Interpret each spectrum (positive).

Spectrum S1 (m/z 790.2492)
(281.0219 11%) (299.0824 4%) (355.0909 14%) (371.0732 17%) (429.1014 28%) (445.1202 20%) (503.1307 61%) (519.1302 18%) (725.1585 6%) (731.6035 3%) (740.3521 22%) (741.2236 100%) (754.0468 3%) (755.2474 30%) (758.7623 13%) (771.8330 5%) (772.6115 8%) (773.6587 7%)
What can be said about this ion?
Likely siloxane background ion. This scan alone may not settle the call. (p = 0.93). Retention 1024 s.

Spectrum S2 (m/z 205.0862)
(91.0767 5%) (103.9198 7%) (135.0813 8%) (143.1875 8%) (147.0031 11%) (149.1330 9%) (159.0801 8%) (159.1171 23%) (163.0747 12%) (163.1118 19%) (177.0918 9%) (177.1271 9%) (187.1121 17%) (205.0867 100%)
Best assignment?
Neutral losses: CO to 177.0918, C2H2O to 163.0747, CH2O2 to 159.0801. Tentative composition C12H13O3+. This scan alone may not settle the call. Retention 1026 s.

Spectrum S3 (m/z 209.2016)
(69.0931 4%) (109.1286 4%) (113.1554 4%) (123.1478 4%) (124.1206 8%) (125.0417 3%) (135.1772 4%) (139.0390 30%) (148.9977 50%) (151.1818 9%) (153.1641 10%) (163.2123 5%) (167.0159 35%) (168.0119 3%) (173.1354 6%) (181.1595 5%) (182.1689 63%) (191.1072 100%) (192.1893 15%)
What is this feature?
By mass alone: 153.1641 C11H21+. Retention 1039 s.

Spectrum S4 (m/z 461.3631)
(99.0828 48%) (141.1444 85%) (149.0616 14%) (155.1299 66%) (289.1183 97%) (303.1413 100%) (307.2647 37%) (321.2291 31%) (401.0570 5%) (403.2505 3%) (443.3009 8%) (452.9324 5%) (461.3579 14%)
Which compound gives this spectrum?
Composition C29H49O4+; not identified further. This scan alone may not settle the call. Much of the strong signal is not assigned to this ion. Retention 1049 s.

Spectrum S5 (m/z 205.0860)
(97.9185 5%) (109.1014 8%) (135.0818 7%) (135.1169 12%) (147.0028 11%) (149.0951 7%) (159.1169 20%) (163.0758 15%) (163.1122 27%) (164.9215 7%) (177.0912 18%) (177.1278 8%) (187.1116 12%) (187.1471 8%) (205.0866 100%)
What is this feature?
Neutral losses: CO to 177.0912, C2H2O to 163.0758. Tentative composition C12H13O3+. This scan alone may not settle the call. Retention 1049 s.

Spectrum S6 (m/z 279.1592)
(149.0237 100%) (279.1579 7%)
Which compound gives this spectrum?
Ion C16H23O4+, likely [M+H]+ of C16H22O4; structure open. Class: Benzene and substituted derivatives. (p = 0.79). Retention 1059 s.
Chance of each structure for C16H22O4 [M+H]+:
  Dibutyl phthalate, CCCCOC(=O)c1ccccc1C(=O)OCCCC, p=0.34
  Diisobutyl phthalate, CC(C)COC(=O)c1ccccc1C(=O)OCC(C)C, p=0.07
  Octyl hydrogen phthalate, CCCCCCCCOC(=O)c1ccccc1C(=O)O, p=0.06
  other, p=0.53

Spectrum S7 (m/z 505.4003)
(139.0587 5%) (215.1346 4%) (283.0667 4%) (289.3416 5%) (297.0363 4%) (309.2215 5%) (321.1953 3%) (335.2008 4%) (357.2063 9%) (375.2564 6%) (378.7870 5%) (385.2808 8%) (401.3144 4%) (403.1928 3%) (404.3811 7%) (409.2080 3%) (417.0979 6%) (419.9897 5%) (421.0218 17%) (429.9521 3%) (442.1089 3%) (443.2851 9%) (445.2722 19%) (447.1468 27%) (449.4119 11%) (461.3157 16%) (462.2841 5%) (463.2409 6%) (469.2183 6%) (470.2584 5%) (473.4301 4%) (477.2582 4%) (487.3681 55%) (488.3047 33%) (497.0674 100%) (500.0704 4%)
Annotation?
Tentative composition C30H53N2O4+. This scan alone may not settle the call. Much of the strong signal is not assigned to this ion. Retention 1074 s.

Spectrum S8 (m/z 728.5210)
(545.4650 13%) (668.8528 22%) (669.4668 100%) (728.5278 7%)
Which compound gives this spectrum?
Composition C38H76NNaO8P+; not identified further. This scan alone may not settle the call. Retention 1082 s.

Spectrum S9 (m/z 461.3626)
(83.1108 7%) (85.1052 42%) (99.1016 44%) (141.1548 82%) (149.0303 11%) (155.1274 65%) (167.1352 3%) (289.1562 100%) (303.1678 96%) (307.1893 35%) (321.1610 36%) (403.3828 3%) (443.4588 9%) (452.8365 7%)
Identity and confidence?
Composition C29H49O4+; not identified further. This scan alone may not settle the call. Much of the strong signal is not assigned to this ion. Retention 1092 s.

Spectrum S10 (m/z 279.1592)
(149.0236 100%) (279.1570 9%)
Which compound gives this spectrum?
Ion C16H23O4+, likely [M+H]+ of C16H22O4; structure open. Class: Benzene and substituted derivatives. (p = 0.85). Retention 1098 s.
Chance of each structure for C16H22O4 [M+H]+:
  Diisobutyl phthalate, CC(C)COC(=O)c1ccccc1C(=O)OCC(C)C, p=0.30
  Dibutyl phthalate, CCCCOC(=O)c1ccccc1C(=O)OCCCC, p=0.07
  Octyl hydrogen phthalate, CCCCCCCCOC(=O)c1ccccc1C(=O)O, p=0.07
  2-Methyl butyl propyl phthalate, CCCOC(=O)c1ccccc1C(=O)OCC(C)CC, p=0.03
  other, p=0.53

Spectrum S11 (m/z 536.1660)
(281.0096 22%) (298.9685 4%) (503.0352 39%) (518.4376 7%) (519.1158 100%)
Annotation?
Likely siloxane background ion. This scan alone may not settle the call. (p = 0.93). Retention 1112 s.

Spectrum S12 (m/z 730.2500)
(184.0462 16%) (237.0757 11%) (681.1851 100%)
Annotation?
Candidate ion formulas, none certain: C39H40NO13+ (90% of fragment height). Retention 1115 s.

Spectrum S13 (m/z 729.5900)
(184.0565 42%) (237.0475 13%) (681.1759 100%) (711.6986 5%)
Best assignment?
Tentative composition C41H82N2O6P+. This scan alone may not settle the call. Much of the strong signal is not assigned to this ion. Retention 1116 s.

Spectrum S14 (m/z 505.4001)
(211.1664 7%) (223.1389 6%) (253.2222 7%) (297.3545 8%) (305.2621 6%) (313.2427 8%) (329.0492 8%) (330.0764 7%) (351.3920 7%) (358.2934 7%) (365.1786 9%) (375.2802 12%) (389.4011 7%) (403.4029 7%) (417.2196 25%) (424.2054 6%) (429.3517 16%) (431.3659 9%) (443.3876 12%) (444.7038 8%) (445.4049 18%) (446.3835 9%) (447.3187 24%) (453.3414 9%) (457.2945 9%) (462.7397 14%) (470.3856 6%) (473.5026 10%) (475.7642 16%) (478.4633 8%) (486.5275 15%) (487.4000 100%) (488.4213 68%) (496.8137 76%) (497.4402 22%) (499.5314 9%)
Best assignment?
Tentative composition C30H53N2O4+. This scan alone may not settle the call. Retention 1128 s.

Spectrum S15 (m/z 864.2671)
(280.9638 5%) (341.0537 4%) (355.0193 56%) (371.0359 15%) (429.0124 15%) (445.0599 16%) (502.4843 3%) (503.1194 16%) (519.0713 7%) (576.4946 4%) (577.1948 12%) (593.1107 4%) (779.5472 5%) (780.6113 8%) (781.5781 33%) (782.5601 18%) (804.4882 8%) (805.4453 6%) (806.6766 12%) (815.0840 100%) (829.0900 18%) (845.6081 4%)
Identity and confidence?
Likely siloxane background ion. This scan alone may not settle the call. (p = 0.93). Retention 1129 s.

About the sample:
Instrument: LTQ Velos ETD
Sample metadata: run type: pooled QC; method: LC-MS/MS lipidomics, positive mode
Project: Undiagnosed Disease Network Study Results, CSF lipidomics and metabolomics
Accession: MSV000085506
